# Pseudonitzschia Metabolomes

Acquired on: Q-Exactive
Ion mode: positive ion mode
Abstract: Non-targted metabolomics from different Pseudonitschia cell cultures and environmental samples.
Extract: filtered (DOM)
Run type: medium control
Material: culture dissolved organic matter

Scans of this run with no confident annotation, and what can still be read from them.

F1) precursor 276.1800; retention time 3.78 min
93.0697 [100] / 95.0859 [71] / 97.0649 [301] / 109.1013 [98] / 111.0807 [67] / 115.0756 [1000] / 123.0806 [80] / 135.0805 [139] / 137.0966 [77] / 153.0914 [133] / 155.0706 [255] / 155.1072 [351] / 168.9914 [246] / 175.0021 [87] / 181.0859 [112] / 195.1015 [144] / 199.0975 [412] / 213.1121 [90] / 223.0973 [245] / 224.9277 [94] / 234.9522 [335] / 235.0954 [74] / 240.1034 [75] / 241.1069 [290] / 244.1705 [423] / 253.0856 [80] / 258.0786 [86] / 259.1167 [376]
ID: Fragments with one fitting formula: 155.1072 C9H15O2+, 115.0756 C6H11O2+, 111.0807 C7H11O+, 109.1013 C8H13+, 97.0649 C6H9O+, 95.0859 C7H11+.

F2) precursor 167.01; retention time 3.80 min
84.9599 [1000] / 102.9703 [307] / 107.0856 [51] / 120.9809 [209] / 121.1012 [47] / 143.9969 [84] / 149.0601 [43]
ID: Reads as calcium adduct ion (CaC3H8N2O2Na+). Confidence 0.86.

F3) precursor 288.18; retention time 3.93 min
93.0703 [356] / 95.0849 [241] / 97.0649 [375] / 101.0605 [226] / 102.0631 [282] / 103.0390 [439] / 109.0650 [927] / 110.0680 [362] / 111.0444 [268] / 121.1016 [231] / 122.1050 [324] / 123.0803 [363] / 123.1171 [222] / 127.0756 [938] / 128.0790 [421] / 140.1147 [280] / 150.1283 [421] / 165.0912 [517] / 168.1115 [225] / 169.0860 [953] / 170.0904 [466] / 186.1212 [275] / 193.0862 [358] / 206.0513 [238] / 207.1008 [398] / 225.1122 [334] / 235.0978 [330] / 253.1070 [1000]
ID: Fragments with one fitting formula: 150.1283 C10H16N+, 127.0756 C7H11O2+, 123.1171 C9H15+, 121.1016 C9H13+, 111.0444 C6H7O2+, 109.0650 C7H9O+, 103.0390 C4H7O3+, 101.0605 C5H9O2+, 97.0649 C6H9O+, 95.0849 C7H11+, 93.0703 C7H9+.
